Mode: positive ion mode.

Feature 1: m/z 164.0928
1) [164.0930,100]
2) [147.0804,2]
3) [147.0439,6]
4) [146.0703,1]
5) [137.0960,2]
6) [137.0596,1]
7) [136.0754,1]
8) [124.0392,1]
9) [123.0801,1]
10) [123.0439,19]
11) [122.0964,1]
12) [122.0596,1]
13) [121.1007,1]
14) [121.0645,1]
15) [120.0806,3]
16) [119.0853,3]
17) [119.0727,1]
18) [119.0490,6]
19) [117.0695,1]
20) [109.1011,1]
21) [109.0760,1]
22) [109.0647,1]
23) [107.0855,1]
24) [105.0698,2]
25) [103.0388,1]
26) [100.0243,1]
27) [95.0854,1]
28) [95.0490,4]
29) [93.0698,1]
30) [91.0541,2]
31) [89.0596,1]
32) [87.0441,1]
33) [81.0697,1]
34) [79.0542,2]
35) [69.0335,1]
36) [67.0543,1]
By mass alone: 136.0754 C8H10NO+, 121.0645 C8H9O+, 120.0806 C8H10N+, 119.0853 C9H11+, 109.0647 C7H9O+, 105.0698 C8H9+, 103.0388 C4H7O3+, 95.0490 C6H7O+, 93.0698 C7H9+, 91.0541 C7H7+. RT 24 s.

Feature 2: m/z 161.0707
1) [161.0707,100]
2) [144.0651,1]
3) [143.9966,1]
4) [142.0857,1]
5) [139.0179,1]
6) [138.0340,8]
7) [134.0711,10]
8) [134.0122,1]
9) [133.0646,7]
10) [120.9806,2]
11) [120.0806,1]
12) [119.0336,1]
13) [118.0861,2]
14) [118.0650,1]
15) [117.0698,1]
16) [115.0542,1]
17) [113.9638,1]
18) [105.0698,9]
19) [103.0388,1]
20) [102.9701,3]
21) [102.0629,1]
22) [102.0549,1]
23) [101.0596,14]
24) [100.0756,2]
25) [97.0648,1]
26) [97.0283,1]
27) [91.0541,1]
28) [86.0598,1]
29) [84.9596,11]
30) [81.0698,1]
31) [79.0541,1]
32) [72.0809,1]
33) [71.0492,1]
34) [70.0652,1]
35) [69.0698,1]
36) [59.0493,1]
Ion formula probably C9H9N2O+. This scan alone may not settle the call. RT 25 s.

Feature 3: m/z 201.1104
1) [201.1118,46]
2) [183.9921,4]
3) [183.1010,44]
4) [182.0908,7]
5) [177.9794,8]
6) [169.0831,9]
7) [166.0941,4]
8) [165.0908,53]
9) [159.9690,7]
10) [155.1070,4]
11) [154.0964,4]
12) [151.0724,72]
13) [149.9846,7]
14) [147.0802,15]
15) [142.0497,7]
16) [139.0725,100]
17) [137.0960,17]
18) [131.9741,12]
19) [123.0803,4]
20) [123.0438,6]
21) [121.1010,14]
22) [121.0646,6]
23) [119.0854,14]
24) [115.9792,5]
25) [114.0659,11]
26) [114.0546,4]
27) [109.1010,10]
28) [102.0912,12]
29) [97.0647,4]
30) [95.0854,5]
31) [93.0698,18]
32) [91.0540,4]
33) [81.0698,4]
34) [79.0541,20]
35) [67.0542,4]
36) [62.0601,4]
Likely formula C10H16O4 ([M+H]+, ion C10H17O4+). RT 25 s.

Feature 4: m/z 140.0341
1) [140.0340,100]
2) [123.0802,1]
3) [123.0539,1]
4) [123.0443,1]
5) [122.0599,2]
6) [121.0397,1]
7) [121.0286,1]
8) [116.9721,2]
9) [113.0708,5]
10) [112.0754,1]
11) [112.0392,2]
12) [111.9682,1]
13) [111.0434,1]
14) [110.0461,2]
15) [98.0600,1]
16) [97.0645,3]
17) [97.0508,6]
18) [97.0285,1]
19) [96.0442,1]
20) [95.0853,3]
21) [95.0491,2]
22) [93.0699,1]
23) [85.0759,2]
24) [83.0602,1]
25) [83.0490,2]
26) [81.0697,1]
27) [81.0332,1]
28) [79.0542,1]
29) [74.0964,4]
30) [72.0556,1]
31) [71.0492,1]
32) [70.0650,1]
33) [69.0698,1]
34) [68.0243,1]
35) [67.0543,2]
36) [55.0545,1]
Ion formula probably C6H6NO3+. This scan alone may not settle the call. RT 25 s.

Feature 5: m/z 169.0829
1) [169.0841,6] "C5H9N6O+ (precursor)"
2) [152.0693,11]
3) [151.1115,2]
4) [151.0726,100]
5) [150.0911,8]
6) [150.0545,2]
7) [146.9930,2]
8) [146.9611,8]
9) [146.0296,5]
10) [141.0543,4]
11) [140.0697,6]
12) [139.0724,40]
13) [137.0231,2]
14) [133.1009,2]
15) [128.9505,7]
16) [128.0452,12]
17) [128.0192,3]
18) [127.0498,3]
19) [127.0387,5]
20) [126.0548,6]
21) [123.0803,4]
22) [123.0437,3]
23) [122.0875,3]
24) [120.0806,4]
25) [109.1009,3]
26) [109.0646,2]
27) [109.0283,7]
28) [97.0507,3]
29) [95.0854,3]
30) [95.0491,2]
31) [89.0595,3]
32) [85.0284,2]
33) [84.0555,4] "C3H6N3+ (C2H3N3O lost)"
34) [81.0698,4]
35) [70.0651,5]
36) [67.0543,2]
Ion formula probably C5H9N6O+. This ion alone may not settle the call. Estimated probability 0.85. RT 26 s.

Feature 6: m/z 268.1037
1) [268.1009,10] "C10H14N5O4+ (precursor)"
2) [231.1128,7]
3) [227.1040,3]
4) [205.0804,17]
5) [189.1020,7]
6) [177.1024,3]
7) [152.0564,20] "C5H6N5O+"
8) [137.0457,30] "C5H5N4O+"
9) [136.0617,100] "C5H6N5+ protonated adenine"
10) [120.0805,9] "C8H10N+"
11) [120.0442,6] "C7H6NO+"
12) [116.0705,2]
13) [95.0852,2]
Likely Adenosine, Nc1ncnc2c1ncn2C1OC(CO)C(O)C1O (C10H13N5O4, [M+H]+). Estimated probability 0.82. RT 27 s.
Candidates for C10H13N5O4 [M+H]+, with the chance of each: Adenosine, Nc1ncnc2c1ncn2C1OC(CO)C(O)C1O (82%) | none of these (18%)

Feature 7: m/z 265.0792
1) [265.0787,100] "C10H14N2NaO5+ (precursor)"
2) [247.2406,3]
3) [247.0981,7]
4) [238.0167,16]
5) [223.0922,16]
6) [219.0648,3]
7) [203.1058,22]
8) [201.0176,6]
9) [176.0154,33]
10) [168.0777,24] "C9H12O3+•"
11) [167.0923,6]
12) [166.0862,12] "C9H12NO2+ (CH2NNaO3 lost)"
13) [150.0770,11]
14) [150.0522,9] "C6H9NNaO2+"
15) [149.0320,59] "C5H6N2NaO2+"
16) [139.0389,24] "C7H7O3+"
17) [135.1167,6]
18) [121.1013,3]
19) [120.0808,23] "C8H10N+"
20) [109.1010,8] "C8H13+"
21) [107.0853,8] "C8H11+"
22) [100.0754,7] "C5H10NO+"
23) [99.0802,6] "C6H11O+"
24) [97.1010,8] "C7H13+"
25) [97.0283,4] "C5H5O2+"
26) [95.0853,18] "C7H11+"
27) [93.0697,4] "C7H9+"
28) [91.0541,3] "C7H7+"
29) [85.0646,3] "C5H9O+"
30) [83.0854,9] "C6H11+"
31) [83.0490,8] "C5H7O+"
32) [81.0699,12] "C6H9+"
33) [73.0283,7] "C3H5O2+"
34) [69.0698,8] "C5H9+"
35) [67.0543,7] "C5H7+"
36) [55.0544,4] "C4H7+"
Ion formula probably C10H14N2NaO5+. This scan alone may not settle the call. Estimated probability 0.75. RT 28 s.
Candidates for C10H14N2O5 [M+Na]+, with the chance of each: Thymidine, Cc1cn(C2CC(O)C(CO)O2)c(=O)[nH]c1=O (13%) | none of these (87%)

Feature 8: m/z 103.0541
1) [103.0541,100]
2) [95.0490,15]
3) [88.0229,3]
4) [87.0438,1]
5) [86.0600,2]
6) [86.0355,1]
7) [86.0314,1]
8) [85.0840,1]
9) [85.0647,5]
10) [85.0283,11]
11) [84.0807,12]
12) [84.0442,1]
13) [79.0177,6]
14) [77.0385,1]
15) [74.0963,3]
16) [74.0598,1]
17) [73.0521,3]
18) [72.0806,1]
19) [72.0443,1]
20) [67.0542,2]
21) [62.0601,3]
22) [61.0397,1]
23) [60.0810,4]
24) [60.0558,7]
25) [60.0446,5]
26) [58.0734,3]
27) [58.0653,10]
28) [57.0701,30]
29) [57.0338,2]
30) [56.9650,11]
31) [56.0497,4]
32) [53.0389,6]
By mass alone: 53.0389 C4H5+. RT 29 s.

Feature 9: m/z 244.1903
1) [244.1902,100] "C13H26NO3+ (precursor)"
2) [226.1068,6]
3) [213.1089,6]
4) [208.0965,13]
5) [196.0966,3]
6) [195.0984,3]
7) [193.1380,2]
8) [188.1278,3] "C9H18NO3+ (C4H8 lost)"
9) [183.0987,2]
10) [181.0968,3]
11) [165.0882,4]
12) [151.0724,39]
13) [145.1055,1]
14) [144.1017,49] "C7H14NO2+"
15) [128.0537,1]
16) [127.0498,4]
17) [123.1166,4] "C9H15+"
18) [112.0755,4] "C6H10NO+"
19) [104.0704,17] "C4H10NO2+"
20) [102.0911,2] "C5H12NO+"
21) [100.0755,7] "C5H10NO+"
22) [97.0283,2]
23) [87.0439,15] "C4H7O2+"
24) [85.0646,4] "C5H9O+"
25) [84.0806,2]
26) [83.0854,1]
27) [81.0697,1]
28) [57.0701,2]
Likely formula C13H25NO3 ([M+H]+, ion C13H26NO3+). Estimated probability 0.86. RT 29 s.
Candidates for C13H25NO3 [M+H]+, with the chance of each: CC(=O)OCCN1C(C)(C)CC(O)CC1(C)C (in silico) (9%) | CC1(C)CC(O)CC(C)(C)N1CCCC(=O)O (3%) | none of these (88%)

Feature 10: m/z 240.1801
1) [222.1114,3]
2) [222.0758,2]
3) [218.0114,6]
4) [199.9997,4]
5) [199.1154,17]
6) [199.0962,5]
7) [198.1122,59]
8) [196.1259,4]
9) [195.1225,100] "C8H19O5+ (C2H7N lost)"
10) [194.0807,4]
11) [181.0852,6]
12) [178.0979,4]
13) [177.1123,5] "C8H17O4+ (C2H9NO lost)"
14) [174.0208,2]
15) [157.0490,3]
16) [156.0104,2]
17) [153.0908,7]
18) [152.0702,3]
19) [151.0967,4]
20) [142.0498,4]
21) [139.0744,2]
22) [139.0391,3]
23) [135.0801,2]
24) [133.0857,24]
25) [125.0595,3]
26) [125.0230,3]
27) [109.1009,2]
28) [107.0699,4] "C4H11O3+"
29) [101.0594,2]
30) [95.0852,3]
31) [89.0596,39] "C4H9O2+"
32) [81.0699,3]
33) [70.0649,2]
34) [69.0698,2]
35) [57.0700,3]
36) [55.0545,2]
Likely formula C10H22O5 ([M+NH4]+, ion C10H26NO5+). Estimated probability 0.77. RT 29 s.
Candidates for C10H22O5 [M+NH4]+, with the chance of each: 3,6,9,12-Tetraoxatetradecan-1-ol, CCOCCOCCOCCOCCO (20%) | none of these (80%)

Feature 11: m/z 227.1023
1) [227.1041,42] "C10H15N2O4+ (precursor)"
2) [209.1319,6]
3) [209.0919,32] "C10H13N2O3+ (H2O lost)"
4) [208.0977,4]
5) [197.1141,8]
6) [186.0766,2]
7) [185.9878,2]
8) [181.0970,25] "C9H13N2O2+ (CH2O2 lost)"
9) [168.0648,4] "C8H10NO3+ (C2H5NO lost)"
10) [167.0825,4]
11) [167.0692,4] "C9H11O3+ (CH4N2O lost)"
12) [166.0974,2]
13) [165.0882,10]
14) [163.9403,2]
15) [162.0070,7]
16) [152.0763,2]
17) [151.0725,100]
18) [143.9972,2]
19) [126.0546,3]
20) [117.0738,2]
21) [116.0705,95] "C5H10NO2+"
22) [107.0855,2]
23) [103.0390,3]
24) [97.0646,2]
25) [95.0852,2]
26) [93.0696,2]
27) [87.0437,3]
28) [86.0962,5] "C5H12N+"
29) [85.0643,2]
30) [84.9596,3]
31) [84.0803,2]
32) [84.0443,47] "C4H6NO+"
33) [81.0699,3]
34) [71.0489,2]
35) [70.0651,47] "C4H8N+"
36) [69.0695,3]
Likely formula C10H14N2O4 ([M+H]+, ion C10H15N2O4+). Class: Carboxylic acids and derivatives. Estimated probability 0.88. RT 30 s.
Candidates for C10H14N2O4 [M+H]+, with the chance of each: PyroGlu-Pro, O=C1CCC(C(=O)N2CCCC2C(=O)O)N1 (10%) | Cyclo(Pro-Glu), O=C(O)CCC1NC(=O)C2CCCN2C1=O (4%) | none of these (86%)

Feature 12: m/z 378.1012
1) [378.1013,100] "C13H17N5NaO7+ (precursor)"
2) [247.0623,1]
3) [246.0594,20] "C8H9N5NaO3+"
4) [229.0530,1]
5) [228.0488,10] "C8H7N5NaO2+"
Ion formula probably C13H17N5NaO7+. Estimated probability 0.62. RT 31 s.

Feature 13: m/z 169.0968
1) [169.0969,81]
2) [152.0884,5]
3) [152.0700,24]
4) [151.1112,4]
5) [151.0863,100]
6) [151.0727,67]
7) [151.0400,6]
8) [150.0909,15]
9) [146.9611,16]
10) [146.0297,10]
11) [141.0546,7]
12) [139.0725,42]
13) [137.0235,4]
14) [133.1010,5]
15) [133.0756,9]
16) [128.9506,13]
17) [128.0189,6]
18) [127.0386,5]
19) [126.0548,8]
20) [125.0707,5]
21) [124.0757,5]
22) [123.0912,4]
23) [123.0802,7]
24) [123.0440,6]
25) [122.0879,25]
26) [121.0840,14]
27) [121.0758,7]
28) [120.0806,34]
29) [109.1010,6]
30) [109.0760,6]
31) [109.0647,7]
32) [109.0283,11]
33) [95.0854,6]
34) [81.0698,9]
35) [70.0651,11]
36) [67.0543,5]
The ion is C8H13N2O2+. RT 31 s.

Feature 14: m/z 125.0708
1) [125.0707,100] "C6H9N2O+ (precursor)"
2) [120.9807,1]
3) [108.0683,1] "C6H8N2+•"
4) [108.0443,1] "C6H6NO+ (NH3 lost)"
5) [108.0111,1]
6) [107.0602,3] "C6H7N2+ (H2O lost)"
7) [102.9701,1]
8) [98.0598,1] "C5H8NO+ (HCN lost)"
9) [97.0759,7] "C5H9N2+ (CO lost)"
10) [97.0656,1]
11) [97.0283,2]
12) [96.0680,1]
13) [96.0442,1] "C5H6NO+ (CH3N lost)"
14) [84.9596,6]
15) [83.0491,1] "C5H7O+ (CH2N2 lost)"
16) [82.0524,3]
17) [81.0697,1]
18) [80.0494,1] "C5H6N+ (CH3NO lost)"
19) [79.0541,1]
20) [71.0127,1]
21) [69.0336,1] "C4H5O+ (C2H4N2 lost)"
22) [56.0497,1] "C3H6N+ (C3H3NO lost)"
23) [55.0181,1] "C3H3O+ (C3H6N2 lost)"
Likely formula C6H8N2O ([M+H]+, ion C6H9N2O+). Estimated probability 0.82. RT 31 s.

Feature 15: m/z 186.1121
1) [168.1103,14]
2) [167.1064,60]
3) [151.0732,4]
4) [150.0994,5]
5) [149.0959,21]
6) [146.9610,3]
7) [140.0697,3]
8) [139.1115,8]
9) [139.0727,10]
10) [131.0853,6]
11) [125.0596,12] "C7H9O2+ (C2H7NO lost)"
12) [124.1199,5]
13) [123.1166,29]
14) [123.0803,5] "C8H11O+ (CH5NO2 lost)"
15) [122.1043,20]
16) [121.1010,95]
17) [111.0439,6] "C6H7O2+ (C3H9NO lost)"
18) [107.0853,4] "C8H11+ (CH5NO3 lost)"
19) [103.0945,8]
20) [102.0912,60] "C5H12NO+ (C4H4O2 lost)"
21) [102.0548,53] "C4H8NO2+ (C5H8O lost)"
22) [97.0646,4] "C6H9O+ (C3H7NO2 lost)"
23) [95.0853,10] "C7H11+ (C2H5NO3 lost)"
24) [94.0730,3]
25) [93.0697,21] "C7H9+ (C2H7NO3 lost)"
26) [85.0647,8] "C5H9O+"
27) [85.0283,30] "C4H5O2+"
28) [84.9595,5]
29) [82.0731,12]
30) [81.0698,100] "C6H9+"
31) [79.0541,18] "C6H7+"
32) [69.0698,3]
33) [67.0543,27] "C5H7+"
34) [57.0701,61] "C4H9+"
35) [57.0336,3]
36) [55.0545,3]
Likely formula C9H15NO3 ([M+H]+, ion C9H16NO3+). This scan alone may not settle the call. Estimated probability 0.77. RT 32 s.
Candidates for C9H15NO3 [M+H]+, with the chance of each: CC(=O)CC(=O)NC(=O)CC(C)C (in silico) (6%) | 2-methyl-N-(3-oxobutanoyl)butanamide, CCC(C)C(=O)NC(=O)CC(C)=O (5%) | N-(3-oxobutanoyl)pentanamide, CCCCC(=O)NC(=O)CC(C)=O (4%) | none of these (85%)

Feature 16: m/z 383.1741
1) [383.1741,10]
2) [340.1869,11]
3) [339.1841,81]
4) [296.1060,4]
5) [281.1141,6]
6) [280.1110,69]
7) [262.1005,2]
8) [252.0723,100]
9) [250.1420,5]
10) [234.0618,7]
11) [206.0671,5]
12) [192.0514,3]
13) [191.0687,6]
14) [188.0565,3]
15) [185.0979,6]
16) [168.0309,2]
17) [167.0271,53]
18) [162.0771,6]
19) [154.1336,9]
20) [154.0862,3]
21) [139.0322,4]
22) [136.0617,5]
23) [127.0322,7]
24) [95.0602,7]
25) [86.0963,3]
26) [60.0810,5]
Precursor loses CO2 to 339.1841. By mass alone: 162.0771 C7H8N5+, 154.1336 C8H16N3+, 136.0617 C5H6N5+, 95.0602 C5H7N2+. RT 32 s.

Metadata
Source: Alternaria
Instrument: Q Exactive
Sample: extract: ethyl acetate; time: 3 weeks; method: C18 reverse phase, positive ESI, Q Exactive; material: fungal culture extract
Study: Chemical and Genetic Fungal Diversity
Keywords: LCMS, ALTERNARIA
